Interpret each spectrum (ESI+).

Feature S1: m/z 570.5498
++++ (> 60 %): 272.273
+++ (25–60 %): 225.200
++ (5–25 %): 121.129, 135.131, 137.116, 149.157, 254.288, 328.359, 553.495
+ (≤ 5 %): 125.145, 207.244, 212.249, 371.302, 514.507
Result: Best ion formula, uncertain: C35H72NO4+. This scan alone may not settle the call. RT = 987 s.
Peak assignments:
328.359 C21H46NO+

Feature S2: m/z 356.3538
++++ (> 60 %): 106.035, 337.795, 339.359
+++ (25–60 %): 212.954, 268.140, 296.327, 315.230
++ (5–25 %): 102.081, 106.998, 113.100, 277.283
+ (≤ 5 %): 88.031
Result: Composition C22H46NO2+; not identified further. Much of the strong signal is not assigned to this ion. RT = 989 s

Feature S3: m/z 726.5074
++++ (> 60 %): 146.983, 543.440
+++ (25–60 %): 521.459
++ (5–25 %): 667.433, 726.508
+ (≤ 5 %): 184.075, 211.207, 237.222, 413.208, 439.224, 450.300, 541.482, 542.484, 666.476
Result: Likely formula C38H74NO8P ([M+Na]+, ion C38H74NNaO8P+). Class: Glycerophospholipids. RT = 990 s.
Peak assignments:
146.983 C2H5NaO4P+
521.459 C33H61O4+
543.440 C33H60NaO4+
667.433 C35H65NaO8P+ (loss of C3H9N)
726.508 C38H74NNaO8P+ (precursor)

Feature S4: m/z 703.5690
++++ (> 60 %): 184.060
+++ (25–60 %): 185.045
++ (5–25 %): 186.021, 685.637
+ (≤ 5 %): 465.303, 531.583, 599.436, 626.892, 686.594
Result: Best ion formula, uncertain: C47H75O4+. This scan alone may not settle the call. Much of the strong signal is not assigned to this ion. RT = 992 s

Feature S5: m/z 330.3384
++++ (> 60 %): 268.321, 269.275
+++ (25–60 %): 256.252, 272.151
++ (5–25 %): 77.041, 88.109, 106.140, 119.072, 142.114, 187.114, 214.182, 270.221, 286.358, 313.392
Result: Best ion formula, uncertain: C20H44NO2+. Much of the strong signal is not assigned to this ion. RT = 993 s

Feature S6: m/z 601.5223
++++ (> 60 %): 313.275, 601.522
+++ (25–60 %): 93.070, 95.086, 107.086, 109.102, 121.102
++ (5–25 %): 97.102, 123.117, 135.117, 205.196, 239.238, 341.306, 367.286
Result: Best ion formula, uncertain: C39H69O4+. RT = 994 s.
Peak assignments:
93.070 C7H9+
95.086 C7H11+
97.102 C7H13+
107.086 C8H11+
109.102 C8H13+
121.102 C9H13+
123.117 C9H15+
135.117 C10H15+
205.196 C15H25+
239.238 C16H31O+
313.275 C19H37O3+
341.306 C21H41O3+
367.286 C22H39O4+
601.522 C39H69O4+ (precursor)

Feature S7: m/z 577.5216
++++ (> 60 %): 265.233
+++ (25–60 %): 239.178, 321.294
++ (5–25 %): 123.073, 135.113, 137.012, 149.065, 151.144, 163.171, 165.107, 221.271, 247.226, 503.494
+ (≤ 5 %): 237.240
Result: Best ion formula, uncertain: C37H69O4+. Much of the strong signal is not assigned to this ion. RT = 1003 s

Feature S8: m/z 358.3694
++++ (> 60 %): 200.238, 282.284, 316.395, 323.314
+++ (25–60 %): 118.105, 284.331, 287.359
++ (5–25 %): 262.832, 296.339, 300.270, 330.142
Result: Best ion formula, uncertain: C22H48NO2+. RT = 1005 s

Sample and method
Sample origin: Homo sapiens
Instrument: LTQ Orbitrap Velos
Preparation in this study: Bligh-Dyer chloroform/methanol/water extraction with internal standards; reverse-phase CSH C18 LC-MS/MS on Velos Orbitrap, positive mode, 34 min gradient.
Sample metadata: material: cells; strain: HEK293T; time: 48 h; treatment: viral protein orf6 plasmid
Project: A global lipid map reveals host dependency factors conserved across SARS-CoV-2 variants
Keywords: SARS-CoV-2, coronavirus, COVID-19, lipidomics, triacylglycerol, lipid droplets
